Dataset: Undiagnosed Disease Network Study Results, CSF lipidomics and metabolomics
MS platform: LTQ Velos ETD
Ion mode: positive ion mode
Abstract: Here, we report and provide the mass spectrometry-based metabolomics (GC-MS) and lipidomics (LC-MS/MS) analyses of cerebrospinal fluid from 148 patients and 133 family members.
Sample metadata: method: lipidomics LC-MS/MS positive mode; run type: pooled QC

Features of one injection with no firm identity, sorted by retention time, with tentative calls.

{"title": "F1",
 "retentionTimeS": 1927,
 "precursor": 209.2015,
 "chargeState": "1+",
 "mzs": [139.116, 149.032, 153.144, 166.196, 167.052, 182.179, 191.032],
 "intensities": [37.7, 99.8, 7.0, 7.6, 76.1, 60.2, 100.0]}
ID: Tentative composition C13H25N2+. A better scan would help confirm this. Much of the strong signal is not assigned to this ion.

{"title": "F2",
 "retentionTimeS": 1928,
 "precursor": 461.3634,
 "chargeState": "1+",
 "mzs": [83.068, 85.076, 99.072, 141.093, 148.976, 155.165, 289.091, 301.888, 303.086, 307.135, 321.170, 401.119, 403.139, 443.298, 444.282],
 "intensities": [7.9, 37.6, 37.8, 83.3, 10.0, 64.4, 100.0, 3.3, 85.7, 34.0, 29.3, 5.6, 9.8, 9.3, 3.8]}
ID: Tentative composition C29H49O4+. Another ion of the same compound would help confirm this. Much of the strong signal is not assigned to this ion.

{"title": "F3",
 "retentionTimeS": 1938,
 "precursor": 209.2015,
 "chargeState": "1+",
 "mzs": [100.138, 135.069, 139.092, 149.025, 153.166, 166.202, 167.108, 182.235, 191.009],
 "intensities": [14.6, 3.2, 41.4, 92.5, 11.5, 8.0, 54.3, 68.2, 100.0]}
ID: Tentative composition C13H25N2+. A better scan would help confirm this. Much of the strong signal is not assigned to this ion.

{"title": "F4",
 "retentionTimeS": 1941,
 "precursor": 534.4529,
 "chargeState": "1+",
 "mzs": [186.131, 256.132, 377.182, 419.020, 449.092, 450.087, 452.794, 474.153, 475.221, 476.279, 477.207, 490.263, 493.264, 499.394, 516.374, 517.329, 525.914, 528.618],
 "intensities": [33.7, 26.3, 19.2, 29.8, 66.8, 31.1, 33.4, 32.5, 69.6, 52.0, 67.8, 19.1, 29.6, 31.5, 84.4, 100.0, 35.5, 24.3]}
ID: Tentative composition C33H60NO4+. A better scan would help confirm this.

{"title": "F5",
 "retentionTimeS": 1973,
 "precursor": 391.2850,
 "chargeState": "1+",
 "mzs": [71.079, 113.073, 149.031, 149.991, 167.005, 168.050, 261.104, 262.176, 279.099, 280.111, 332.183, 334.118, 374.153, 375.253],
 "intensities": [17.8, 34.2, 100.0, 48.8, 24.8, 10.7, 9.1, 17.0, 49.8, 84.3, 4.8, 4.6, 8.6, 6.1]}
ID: Tentative composition C24H39O4+. A better scan would help confirm this. Much of the strong signal is not assigned to this ion.

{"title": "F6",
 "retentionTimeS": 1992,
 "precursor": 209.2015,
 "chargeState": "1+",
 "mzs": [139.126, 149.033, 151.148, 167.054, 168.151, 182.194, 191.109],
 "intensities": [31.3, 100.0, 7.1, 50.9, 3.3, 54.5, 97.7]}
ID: Reads as siloxane background ion. A better scan would help confirm this. Confidence 0.92.

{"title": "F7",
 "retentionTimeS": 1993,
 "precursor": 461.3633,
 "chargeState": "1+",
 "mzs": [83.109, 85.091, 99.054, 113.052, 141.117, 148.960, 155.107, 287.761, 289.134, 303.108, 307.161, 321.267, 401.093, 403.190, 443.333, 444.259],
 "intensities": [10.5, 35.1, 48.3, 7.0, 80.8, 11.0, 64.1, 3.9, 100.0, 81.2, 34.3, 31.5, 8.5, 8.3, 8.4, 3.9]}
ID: Tentative composition C29H49O4+. Another ion of the same compound would help confirm this. Much of the strong signal is not assigned to this ion.

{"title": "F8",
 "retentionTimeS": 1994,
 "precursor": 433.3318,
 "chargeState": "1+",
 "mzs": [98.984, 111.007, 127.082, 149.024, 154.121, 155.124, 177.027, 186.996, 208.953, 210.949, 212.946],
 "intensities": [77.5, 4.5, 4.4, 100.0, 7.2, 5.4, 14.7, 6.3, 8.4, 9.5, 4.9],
 "ion": ["", "C5H3O3+", "", "C8H5O3+", "", "", "", "", "", "", ""]}
ID: Tentative composition C27H45O4+. Confidence 0.58.
Candidates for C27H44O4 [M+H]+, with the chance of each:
- 16% 2-O-decyl 1-O-nonyl benzene-1,2-dicarboxylate, CCCCCCCCCCOC(=O)c1ccccc1C(=O)OCCCCCCCCC
- 84% none of these

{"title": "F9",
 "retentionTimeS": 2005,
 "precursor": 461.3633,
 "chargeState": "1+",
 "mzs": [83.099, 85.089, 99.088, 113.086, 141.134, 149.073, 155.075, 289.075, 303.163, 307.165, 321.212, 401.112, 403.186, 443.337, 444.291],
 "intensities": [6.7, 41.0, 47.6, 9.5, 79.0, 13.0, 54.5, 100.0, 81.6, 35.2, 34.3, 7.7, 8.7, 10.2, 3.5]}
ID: Tentative composition C29H49O4+. Another ion of the same compound would help confirm this. Much of the strong signal is not assigned to this ion.

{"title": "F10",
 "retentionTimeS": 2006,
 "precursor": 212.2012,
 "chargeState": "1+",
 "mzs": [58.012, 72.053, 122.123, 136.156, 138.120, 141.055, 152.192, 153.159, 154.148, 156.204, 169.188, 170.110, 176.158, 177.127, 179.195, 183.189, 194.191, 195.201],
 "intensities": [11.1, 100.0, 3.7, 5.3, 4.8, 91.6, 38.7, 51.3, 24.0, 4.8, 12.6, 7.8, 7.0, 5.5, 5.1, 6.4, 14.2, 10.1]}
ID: Tentative composition C13H26NO+. Much of the strong signal is not assigned to this ion.

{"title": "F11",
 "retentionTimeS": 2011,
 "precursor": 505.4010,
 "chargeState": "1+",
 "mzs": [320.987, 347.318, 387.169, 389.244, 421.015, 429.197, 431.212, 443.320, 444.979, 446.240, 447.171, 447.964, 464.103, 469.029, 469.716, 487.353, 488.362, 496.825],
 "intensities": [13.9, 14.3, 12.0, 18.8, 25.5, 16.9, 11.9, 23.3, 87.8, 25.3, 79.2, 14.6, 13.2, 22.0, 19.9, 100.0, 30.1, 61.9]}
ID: Tentative composition C30H53N2O4+. A better scan would help confirm this. Much of the strong signal is not assigned to this ion.

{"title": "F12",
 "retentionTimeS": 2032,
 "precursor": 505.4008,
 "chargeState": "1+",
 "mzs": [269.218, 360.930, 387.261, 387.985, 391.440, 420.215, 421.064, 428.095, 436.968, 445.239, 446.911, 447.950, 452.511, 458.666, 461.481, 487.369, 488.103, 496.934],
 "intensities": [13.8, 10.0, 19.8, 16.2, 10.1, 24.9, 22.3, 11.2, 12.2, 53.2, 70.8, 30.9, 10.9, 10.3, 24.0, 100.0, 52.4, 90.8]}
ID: Tentative composition C30H53N2O4+. A better scan would help confirm this.
